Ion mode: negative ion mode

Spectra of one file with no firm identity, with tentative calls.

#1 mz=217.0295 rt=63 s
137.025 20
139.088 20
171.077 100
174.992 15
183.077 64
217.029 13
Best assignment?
Not annotated.

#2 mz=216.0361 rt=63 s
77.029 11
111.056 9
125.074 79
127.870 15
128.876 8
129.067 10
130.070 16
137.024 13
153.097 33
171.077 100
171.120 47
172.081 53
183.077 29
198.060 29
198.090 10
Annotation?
No annotation.

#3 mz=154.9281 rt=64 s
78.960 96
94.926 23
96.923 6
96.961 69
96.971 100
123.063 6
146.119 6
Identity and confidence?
Reads as inorganic or metal-containing ion.

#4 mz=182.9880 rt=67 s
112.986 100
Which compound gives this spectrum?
[M-H]- of C3H2F6O2; best candidate, uncertain: 1,1,1,3,3,3-hexafluoropropane-2,2-diol, OC(O)(C(F)(F)F)C(F)(F)F.
Candidates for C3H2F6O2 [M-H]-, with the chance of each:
- 1,1,1,3,3,3-hexafluoropropane-2,2-diol, OC(O)(C(F)(F)F)C(F)(F)F: 53%
- 1,2,2,3,3,3-hexafluoropropane-1,1-diol, OC(O)(F)C(F)(F)C(F)(F)F: 3%
- not listed: 44%
Fragment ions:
- 112.986: C2F3O2- loss of CHF3

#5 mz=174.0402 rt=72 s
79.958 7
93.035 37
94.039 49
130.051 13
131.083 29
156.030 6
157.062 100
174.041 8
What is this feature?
Ion C6H8NO5-, likely [M-H]- of C6H9NO5; structure open. Some main peaks are unassigned, so the spectrum may be mixed.

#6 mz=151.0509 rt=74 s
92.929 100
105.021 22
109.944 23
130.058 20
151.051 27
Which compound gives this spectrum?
Best ion formula, uncertain: C7H7N2O2-. Some main peaks are unassigned, so the spectrum may be mixed.

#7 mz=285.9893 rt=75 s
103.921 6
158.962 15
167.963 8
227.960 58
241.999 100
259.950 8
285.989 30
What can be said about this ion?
Reads as iron adduct ion (FeC8H10N2O6-).

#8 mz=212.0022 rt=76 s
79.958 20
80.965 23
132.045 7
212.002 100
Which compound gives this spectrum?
[M-H]- of C8H7NO4S; best candidate, uncertain: Indoxyl sulfate, O=S(=O)(O)Oc1c[nH]c2ccccc12. Class: Organic sulfuric acids and derivatives.
Candidates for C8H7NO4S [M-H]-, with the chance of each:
- Indoxyl sulfate, O=S(=O)(O)Oc1c[nH]c2ccccc12: 65%
- O=S(=O)(O)Oc1ccc2[nH]ccc2c1 (in silico): 3%
- not listed: 32%
Fragment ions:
- 80.965: HO3S- loss of C8H5NO
- 132.045: C8H6NO- loss of SO3
- 212.002: C8H6NO4S- (precursor)

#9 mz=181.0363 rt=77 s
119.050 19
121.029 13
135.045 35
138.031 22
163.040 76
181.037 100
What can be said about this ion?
Neutral losses: HNCO to 138.031.

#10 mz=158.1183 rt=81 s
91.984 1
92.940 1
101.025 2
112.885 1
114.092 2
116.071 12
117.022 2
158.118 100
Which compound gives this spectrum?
Ion C8H16NO2-, likely [M-H]- of C8H17NO2; structure open.
Fragment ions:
- 114.092: C6H12NO- loss of C2H4O
- 116.071: C5H10NO2- loss of C3H6
- 158.118: C8H16NO2- (precursor)

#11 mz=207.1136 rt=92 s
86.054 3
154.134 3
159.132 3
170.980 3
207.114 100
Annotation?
Best ion formula, uncertain: C11H15N2O2-.

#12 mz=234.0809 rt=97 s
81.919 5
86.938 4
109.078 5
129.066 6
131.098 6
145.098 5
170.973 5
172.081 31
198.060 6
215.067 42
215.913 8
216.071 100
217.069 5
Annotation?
Neutral losses: H2O to 216.071.

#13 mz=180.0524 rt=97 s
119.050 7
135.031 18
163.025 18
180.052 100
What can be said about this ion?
Ion C6H6N5O2-, likely [M-H]- of C6H7N5O2; structure open.
Candidates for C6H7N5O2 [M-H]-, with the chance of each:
- NC1=NC(=O)C2NC=NC2C(=O)N1: 30%
- NC1NC(=O)c2[nH]cnc2NC1=O: 6%
- 2-imino-7-methyl-3H-purine-6,8-diol, Cn1c(=O)[nH]c2[nH]c(N)nc(=O)c21: 5%
- 2-amino-8-(hydroxymethyl)-1,7-dihydropurin-6-one, Nc1nc2nc(CO)[nH]c2c(=O)[nH]1: 4%
- not listed: 55%
Fragment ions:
- 135.031: C5H3N4O- loss of CH3NO
- 180.052: C6H6N5O2- (precursor)

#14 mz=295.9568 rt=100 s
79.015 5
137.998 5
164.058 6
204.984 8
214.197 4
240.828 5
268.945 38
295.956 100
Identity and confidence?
[M-H]- of C7H8ClN3O4S2; best candidate, uncertain: Hydrochlorothiazide, NS(=O)(=O)c1cc2c(cc1Cl)NCNS2(=O)=O.
Candidates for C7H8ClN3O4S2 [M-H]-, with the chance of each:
- Hydrochlorothiazide, NS(=O)(=O)c1cc2c(cc1Cl)NCNS2(=O)=O: 65%
- NS(=O)(=O)c1cc(Cl)c2c(c1)S(=O)(=O)NCN2: 15%
- NS(=O)(=O)c1cc(Cl)cc2c1NCNS2(=O)=O: 8%
- not listed: 12%
Fragment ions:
- 204.984: C6H6ClN2O2S- loss of CHNO2S
- 268.945: C6H6ClN2O4S2- loss of HCN
- 295.956: C7H7ClN3O4S2- (precursor)

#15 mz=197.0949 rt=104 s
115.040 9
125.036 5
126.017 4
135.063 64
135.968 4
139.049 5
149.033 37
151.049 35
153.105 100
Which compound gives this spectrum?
Neutral losses: CO2 to 153.105.
